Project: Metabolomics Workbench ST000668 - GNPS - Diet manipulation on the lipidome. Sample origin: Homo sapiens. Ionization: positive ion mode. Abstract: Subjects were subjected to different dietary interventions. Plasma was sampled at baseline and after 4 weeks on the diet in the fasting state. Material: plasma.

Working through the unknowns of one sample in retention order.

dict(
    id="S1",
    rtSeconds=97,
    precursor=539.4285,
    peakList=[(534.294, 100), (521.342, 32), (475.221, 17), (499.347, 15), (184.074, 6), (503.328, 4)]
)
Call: Tentative composition C32H59O6+. A better scan would help confirm this. Much of the strong signal is not assigned to this ion.

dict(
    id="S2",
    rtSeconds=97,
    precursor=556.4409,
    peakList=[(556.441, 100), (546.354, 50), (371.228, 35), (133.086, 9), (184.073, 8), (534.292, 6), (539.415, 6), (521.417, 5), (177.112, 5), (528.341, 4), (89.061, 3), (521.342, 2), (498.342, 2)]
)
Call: The ion is C28H62NO9+.

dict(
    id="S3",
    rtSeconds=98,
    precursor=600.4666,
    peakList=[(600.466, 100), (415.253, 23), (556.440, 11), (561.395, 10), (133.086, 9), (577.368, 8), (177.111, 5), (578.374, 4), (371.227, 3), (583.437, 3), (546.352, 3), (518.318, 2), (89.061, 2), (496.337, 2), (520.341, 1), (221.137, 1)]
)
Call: C30H66NO10+; most likely C30H62O10 as [M+NH4]+. No structure assigned. A better scan would help confirm this.
Possible structures for C30H62O10 [M+NH4]+ (probability): 21% Polidocanol, CCCCCCCCCCCCOCCOCCOCCOCCOCCOCCOCCOCCOCCO; 3% CCCCCCCCCCC(C)OCCOCCOCCOCCOCCOCCOCCOCCOCCO (in silico); 76% something else
Peaks: 133.086: C6H13O3+; 177.111: C8H17O4+; 221.137: C10H21O5+; 371.227: C16H35O9+; 415.253: C18H39O10+; 583.437: C30H63O10+ (NH3 lost); 600.466: C30H66NO10+ (precursor)

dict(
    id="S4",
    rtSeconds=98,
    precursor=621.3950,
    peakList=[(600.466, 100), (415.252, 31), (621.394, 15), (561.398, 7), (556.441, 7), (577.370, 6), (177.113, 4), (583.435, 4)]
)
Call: The ion is C30H62KO10+. Another ion of the same compound would help confirm this. Much of the strong signal is not assigned to this ion.

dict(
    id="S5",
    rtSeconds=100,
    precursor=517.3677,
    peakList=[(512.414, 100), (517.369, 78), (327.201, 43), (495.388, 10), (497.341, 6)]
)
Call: The ion is C26H54NaO8+. Another ion of the same compound would help confirm this.

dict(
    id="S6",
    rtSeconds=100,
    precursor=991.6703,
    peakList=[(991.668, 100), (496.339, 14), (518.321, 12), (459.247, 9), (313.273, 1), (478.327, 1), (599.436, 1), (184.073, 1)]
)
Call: Probably LPC 16:0, C24H50NO7P, as [2M+H]+. Another ion of the same compound would help confirm this.
Peaks: 184.073: C5H15NO4P+; 313.273: C19H37O3+; 478.327: C24H49NO6P+; 518.321: C26H49NO7P+; 991.668: C48H101N2O14P2+ (precursor)

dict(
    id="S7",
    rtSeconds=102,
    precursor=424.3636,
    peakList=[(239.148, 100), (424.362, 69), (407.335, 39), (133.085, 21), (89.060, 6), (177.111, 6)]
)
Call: Likely Laureth-5, CCCCCCCCCCCCOCCOCCOCCOCCOCCO or a close isomer (C22H46O6, [M+NH4]+). Likely class: Organooxygen compounds.
Possible structures for C22H46O6 [M+NH4]+ (probability): 78% Laureth-5, CCCCCCCCCCCCOCCOCCOCCOCCOCCO; 4% CCCCCCCCCCC(C)OCCOCCOCCOCCOCCO; 18% something else
Peaks: 239.148: C10H23O6+; 407.335: C22H47O6+ (NH3 lost); 424.362: C22H50NO6+ (precursor)

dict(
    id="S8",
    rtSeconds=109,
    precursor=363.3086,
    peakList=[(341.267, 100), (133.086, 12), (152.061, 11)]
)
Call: The ion is C20H43O5+. A better scan would help confirm this. Much of the strong signal is not assigned to this ion.

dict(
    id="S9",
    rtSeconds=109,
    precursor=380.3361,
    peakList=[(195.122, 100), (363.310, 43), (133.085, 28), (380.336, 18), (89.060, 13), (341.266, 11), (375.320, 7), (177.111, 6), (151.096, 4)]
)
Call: Likely 3,6,9,12-Tetraoxatetracosan-1-ol, CCCCCCCCCCCCOCCOCCOCCOCCO or a close isomer (C20H42O5, [M+NH4]+).
Possible structures for C20H42O5 [M+NH4]+ (probability): 78% 3,6,9,12-Tetraoxatetracosan-1-ol, CCCCCCCCCCCCOCCOCCOCCOCCO; 4% 2-[2-[2-[2-(3-methylundecoxy)ethoxy]ethoxy]ethoxy]ethanol, CCCCCCCCC(C)CCOCCOCCOCCOCCO; 18% something else
Peaks: 151.096: C6H15O4+; 195.122: C8H19O5+; 363.310: C20H43O5+ (NH3 lost); 380.336: C20H46NO5+ (precursor)

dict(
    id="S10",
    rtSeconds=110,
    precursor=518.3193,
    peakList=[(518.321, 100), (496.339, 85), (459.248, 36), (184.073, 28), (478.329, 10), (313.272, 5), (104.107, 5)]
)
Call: The ion is C24H50NNaO7P+.

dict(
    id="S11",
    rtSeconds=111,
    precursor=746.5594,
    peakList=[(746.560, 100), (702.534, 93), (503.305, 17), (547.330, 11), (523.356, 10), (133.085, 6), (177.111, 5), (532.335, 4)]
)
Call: Tentative formulas, best first: C41H80NO8S+ (score 0.13, explains 94%). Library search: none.

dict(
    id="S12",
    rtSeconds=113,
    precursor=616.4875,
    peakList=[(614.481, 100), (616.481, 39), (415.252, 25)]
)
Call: C31H68NO10+; most likely C31H64O10 as [M+NH4]+. No structure assigned. The selected precursor is its M+2 isotope peak.

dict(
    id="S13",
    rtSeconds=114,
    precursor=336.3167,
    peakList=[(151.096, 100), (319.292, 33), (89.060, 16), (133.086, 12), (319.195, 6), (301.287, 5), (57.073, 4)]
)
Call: Fragments with one fitting formula: 133.086 C6H13O3+, 89.060 C4H9O2+. Often a marker: 89.060 (polyethylene glycol unit); isomers are possible. No confident formula. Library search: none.

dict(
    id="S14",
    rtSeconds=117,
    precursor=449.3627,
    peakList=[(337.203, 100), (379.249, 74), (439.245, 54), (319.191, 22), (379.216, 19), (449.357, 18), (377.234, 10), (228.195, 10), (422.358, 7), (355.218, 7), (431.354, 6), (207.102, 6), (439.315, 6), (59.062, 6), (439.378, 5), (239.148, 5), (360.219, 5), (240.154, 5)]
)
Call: Tentative composition C28H49O4+. A better scan would help confirm this. Much of the strong signal is not assigned to this ion.

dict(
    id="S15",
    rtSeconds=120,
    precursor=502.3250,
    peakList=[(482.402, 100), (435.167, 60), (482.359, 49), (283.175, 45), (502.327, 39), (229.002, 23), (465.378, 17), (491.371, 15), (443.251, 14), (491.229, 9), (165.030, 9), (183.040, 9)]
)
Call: Tentative composition C24H50NNaO6P+. Another ion of the same compound would help confirm this. Much of the strong signal is not assigned to this ion.

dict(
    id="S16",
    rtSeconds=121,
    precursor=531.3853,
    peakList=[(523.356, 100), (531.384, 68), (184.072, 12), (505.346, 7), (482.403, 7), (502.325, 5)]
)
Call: The ion is C27H56NaO8+. Another ion of the same compound would help confirm this. Much of the strong signal is not assigned to this ion.

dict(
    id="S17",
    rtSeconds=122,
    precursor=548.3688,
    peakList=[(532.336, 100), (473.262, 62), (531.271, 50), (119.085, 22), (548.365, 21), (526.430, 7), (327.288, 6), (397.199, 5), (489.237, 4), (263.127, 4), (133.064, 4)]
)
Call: Probably LPC 20:2, C28H54NO7P, as [M+H]+. A better scan would help confirm this.
Peaks: 119.085: C9H11+; 133.064: C9H9O+; 263.127: C15H19O4+; 327.288: C20H39O3+; 532.336: C27H51NO7P+ (CH4 lost); 548.365: C28H55NO7P+ (precursor)

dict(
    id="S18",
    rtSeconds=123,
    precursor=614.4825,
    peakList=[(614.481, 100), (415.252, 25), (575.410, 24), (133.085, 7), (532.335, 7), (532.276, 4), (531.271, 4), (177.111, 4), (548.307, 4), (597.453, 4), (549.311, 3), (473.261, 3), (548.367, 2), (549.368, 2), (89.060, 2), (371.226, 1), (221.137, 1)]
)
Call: C31H68NO10+; most likely C31H64O10 as [M+NH4]+. No structure assigned.

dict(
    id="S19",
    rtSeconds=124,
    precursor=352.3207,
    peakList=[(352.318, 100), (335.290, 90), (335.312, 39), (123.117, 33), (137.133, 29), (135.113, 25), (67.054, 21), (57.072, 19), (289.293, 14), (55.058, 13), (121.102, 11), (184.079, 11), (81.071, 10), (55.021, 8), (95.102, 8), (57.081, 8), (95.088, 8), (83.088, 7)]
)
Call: The ion is C22H42NO2+. A better scan would help confirm this.

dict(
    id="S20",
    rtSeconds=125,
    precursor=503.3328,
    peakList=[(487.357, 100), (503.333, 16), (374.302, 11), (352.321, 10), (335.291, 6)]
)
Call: Tentative composition C25H52KO7+. Another ion of the same compound would help confirm this. Much of the strong signal is not assigned to this ion.

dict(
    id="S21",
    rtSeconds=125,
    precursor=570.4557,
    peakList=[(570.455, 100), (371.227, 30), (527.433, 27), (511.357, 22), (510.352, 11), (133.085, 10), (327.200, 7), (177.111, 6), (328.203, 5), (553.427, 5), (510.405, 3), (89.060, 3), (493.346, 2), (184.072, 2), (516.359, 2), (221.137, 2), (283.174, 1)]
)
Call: The ion is C29H64NO9+. A better scan would help confirm this.

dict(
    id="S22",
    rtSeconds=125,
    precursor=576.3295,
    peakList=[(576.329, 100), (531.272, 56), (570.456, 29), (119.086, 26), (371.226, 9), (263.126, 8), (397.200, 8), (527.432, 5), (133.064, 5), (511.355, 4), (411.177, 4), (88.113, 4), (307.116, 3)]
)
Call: Mass differences fit C2H7N to 531.272. Fragments with one fitting formula: 119.086 C9H11+, 88.113 C5H14N+. No confident formula. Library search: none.

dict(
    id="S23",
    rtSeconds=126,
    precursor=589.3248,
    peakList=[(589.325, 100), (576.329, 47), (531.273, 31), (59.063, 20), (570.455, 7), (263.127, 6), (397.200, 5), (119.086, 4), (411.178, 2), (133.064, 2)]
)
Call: Tentative composition C35H45N2O6+. Another ion of the same compound would help confirm this.

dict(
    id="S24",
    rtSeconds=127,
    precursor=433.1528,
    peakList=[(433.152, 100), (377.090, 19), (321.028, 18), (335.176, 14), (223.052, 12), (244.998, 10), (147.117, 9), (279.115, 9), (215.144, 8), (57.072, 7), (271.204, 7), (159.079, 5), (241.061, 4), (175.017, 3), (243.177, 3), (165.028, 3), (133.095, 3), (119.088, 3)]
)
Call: Mass differences fit C4H8 to 377.090, H3PO4 to 335.176. Fragments with one fitting formula: 147.117 C11H15+. No confident formula. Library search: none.

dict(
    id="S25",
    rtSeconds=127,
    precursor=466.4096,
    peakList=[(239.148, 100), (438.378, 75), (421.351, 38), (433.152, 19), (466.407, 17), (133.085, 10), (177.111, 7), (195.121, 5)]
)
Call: Mass differences fit C2H4 to 438.378, C2H7N to 421.351. No confident formula. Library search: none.
